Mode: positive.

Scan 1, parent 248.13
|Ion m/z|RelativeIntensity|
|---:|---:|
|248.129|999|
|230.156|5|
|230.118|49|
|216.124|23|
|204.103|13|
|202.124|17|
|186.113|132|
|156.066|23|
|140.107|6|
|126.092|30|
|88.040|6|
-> Fragments with one fitting formula: 156.066 C7H10NO3+, 126.092 C7H12NO+. RT 1.6 min.

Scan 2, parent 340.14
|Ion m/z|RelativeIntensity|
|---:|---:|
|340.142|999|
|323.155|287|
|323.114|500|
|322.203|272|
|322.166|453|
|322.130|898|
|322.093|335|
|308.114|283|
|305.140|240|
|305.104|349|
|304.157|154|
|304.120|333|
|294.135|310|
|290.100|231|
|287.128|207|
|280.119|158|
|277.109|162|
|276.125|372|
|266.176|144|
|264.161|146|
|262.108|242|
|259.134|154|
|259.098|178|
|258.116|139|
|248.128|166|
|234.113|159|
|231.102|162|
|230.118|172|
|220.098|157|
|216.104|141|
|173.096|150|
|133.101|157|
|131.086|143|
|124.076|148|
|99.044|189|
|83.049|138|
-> Fragments with one fitting formula: 133.101 C10H13+, 131.086 C10H11+, 124.076 C7H10NO+, 99.044 C5H7O2+, 83.049 C5H7O+. RT 3.4 min.

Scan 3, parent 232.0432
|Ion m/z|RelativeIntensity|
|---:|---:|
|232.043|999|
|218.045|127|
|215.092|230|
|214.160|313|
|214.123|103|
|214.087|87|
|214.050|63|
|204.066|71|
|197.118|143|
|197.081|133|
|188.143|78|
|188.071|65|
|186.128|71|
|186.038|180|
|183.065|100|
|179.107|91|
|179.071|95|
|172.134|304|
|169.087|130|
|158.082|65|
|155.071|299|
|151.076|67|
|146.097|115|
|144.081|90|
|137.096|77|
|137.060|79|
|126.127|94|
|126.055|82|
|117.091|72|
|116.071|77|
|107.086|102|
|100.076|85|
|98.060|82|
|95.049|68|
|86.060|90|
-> Fragments with one fitting formula: 144.081 C10H10N+. RT 3.6 min.

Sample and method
Source given for the study: environmental samples
Instrument: Q Exactive
Extract: solid-phase extraction (PPL)
Material: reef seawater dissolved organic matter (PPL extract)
Setting: coral reef, Moorea
Title: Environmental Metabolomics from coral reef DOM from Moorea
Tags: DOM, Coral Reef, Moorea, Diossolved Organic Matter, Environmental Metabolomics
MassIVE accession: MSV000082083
